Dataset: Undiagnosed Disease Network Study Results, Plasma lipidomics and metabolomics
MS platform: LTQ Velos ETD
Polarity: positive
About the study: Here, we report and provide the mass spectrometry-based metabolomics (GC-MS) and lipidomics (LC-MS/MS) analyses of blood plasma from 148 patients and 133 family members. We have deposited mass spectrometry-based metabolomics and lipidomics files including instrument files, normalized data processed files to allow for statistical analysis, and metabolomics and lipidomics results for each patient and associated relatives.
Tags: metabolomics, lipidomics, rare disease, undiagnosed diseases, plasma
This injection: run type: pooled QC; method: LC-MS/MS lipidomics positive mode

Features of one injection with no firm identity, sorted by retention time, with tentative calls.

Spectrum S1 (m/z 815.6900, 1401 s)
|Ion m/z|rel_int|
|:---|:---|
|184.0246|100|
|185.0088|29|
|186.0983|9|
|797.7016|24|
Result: Best ion formula, uncertain: C47H94N2O6P+. What was isolated is the M+2 isotope of that ion.

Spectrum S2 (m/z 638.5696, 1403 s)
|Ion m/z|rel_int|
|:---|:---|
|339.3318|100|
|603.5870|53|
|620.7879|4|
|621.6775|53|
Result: Composition C39H76NO5+; not identified further. A better scan would help confirm this. Much of the strong signal is not assigned to this ion.

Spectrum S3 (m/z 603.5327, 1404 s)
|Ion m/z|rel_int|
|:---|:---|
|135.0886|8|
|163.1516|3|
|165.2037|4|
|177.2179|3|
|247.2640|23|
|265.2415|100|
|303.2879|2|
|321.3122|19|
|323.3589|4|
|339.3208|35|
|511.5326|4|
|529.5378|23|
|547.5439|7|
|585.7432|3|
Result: Best ion formula, uncertain: C39H71O4+. A better scan would help confirm this.

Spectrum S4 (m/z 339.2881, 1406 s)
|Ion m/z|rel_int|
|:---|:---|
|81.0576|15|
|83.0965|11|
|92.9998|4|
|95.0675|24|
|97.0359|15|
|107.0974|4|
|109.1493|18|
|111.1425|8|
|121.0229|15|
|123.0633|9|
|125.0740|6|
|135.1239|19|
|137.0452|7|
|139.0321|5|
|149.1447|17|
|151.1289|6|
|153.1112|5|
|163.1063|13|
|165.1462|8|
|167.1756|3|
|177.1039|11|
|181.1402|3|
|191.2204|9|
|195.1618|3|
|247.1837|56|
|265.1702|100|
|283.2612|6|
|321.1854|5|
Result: Composition C21H39O3+; not identified further. A better scan would help confirm this. Much of the strong signal is not assigned to this ion.

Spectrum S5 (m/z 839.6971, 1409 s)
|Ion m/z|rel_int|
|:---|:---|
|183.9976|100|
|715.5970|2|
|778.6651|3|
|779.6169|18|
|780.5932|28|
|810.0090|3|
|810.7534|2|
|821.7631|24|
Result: Best ion formula, uncertain: C49H96N2O6P+. A better scan would help confirm this. Much of the strong signal is not assigned to this ion.

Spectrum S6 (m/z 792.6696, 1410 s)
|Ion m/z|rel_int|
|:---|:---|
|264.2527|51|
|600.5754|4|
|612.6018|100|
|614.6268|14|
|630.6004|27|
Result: Probably HexCer 42:2;O2, C48H91NO8, as [M+H-H2O]+. A better scan would help confirm this.
Fragment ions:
630.6004 = C38H80NO5+

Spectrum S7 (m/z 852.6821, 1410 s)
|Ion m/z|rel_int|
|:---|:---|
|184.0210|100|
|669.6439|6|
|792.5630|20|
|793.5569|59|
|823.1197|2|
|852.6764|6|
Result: Best ion formula, uncertain: C50H95NO7P+. A better scan would help confirm this. Much of the strong signal is not assigned to this ion.

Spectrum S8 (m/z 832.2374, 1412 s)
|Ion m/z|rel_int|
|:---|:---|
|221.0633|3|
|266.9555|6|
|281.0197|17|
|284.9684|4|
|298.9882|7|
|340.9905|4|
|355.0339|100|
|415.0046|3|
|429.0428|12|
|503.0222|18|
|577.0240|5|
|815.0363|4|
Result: Likely siloxane background ion. A better scan would help confirm this.
